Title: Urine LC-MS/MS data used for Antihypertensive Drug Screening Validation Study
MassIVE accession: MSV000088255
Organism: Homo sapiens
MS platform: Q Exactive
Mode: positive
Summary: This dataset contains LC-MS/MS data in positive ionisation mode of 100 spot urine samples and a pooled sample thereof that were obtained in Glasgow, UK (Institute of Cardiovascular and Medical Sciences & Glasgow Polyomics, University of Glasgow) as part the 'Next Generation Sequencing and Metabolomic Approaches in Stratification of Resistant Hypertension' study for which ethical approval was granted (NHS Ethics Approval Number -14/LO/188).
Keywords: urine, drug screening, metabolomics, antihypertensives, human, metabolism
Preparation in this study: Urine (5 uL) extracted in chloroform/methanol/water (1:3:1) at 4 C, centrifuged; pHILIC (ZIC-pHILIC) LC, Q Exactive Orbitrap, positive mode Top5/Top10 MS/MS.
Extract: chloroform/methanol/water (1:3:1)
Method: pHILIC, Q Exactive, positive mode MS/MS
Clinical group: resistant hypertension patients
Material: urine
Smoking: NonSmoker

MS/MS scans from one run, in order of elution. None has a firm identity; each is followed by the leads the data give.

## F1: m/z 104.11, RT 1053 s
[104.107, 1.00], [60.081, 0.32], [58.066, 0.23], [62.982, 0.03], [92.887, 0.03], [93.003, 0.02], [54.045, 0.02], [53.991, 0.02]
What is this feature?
No confident match or formula.

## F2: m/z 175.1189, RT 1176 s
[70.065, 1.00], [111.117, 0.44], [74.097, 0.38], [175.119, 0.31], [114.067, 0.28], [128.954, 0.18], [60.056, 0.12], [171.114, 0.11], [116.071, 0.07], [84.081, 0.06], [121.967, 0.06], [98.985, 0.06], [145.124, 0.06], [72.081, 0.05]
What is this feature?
Small ions: 116.071 C5H10NO2+, 84.081 C5H10N+, 74.097 C4H12N+, 72.081 C4H10N+, 70.065 C4H8N+. Possible markers: 70.065 (proline immonium).

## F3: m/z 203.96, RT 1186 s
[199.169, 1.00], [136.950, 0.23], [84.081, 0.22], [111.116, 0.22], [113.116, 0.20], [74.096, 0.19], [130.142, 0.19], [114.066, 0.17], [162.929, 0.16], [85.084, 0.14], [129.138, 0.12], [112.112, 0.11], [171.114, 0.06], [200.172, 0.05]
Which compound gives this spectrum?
Unknown.

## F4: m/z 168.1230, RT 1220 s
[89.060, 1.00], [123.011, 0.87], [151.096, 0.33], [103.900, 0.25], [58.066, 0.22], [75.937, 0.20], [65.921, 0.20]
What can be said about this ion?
No confident match or formula.

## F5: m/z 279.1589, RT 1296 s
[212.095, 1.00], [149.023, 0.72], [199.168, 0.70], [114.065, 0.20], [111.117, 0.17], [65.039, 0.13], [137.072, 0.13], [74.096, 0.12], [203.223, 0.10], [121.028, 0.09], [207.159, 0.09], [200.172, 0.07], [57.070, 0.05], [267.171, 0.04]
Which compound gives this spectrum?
Small ions: 121.028 C7H5O2+, 111.117 C8H15+, 74.096 C4H12N+, 65.039 C5H5+.

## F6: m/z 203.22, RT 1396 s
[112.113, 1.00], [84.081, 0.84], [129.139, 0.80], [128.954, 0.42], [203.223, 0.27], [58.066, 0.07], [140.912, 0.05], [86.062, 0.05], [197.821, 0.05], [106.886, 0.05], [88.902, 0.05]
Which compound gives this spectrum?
Not annotated.

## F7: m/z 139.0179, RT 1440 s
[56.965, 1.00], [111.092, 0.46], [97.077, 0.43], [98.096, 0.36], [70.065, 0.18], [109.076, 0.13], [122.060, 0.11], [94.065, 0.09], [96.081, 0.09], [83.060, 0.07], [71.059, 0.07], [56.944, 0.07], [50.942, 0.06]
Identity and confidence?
Likely inorganic or metal-containing ion. This scan alone may not settle the call. Confidence 0.78.
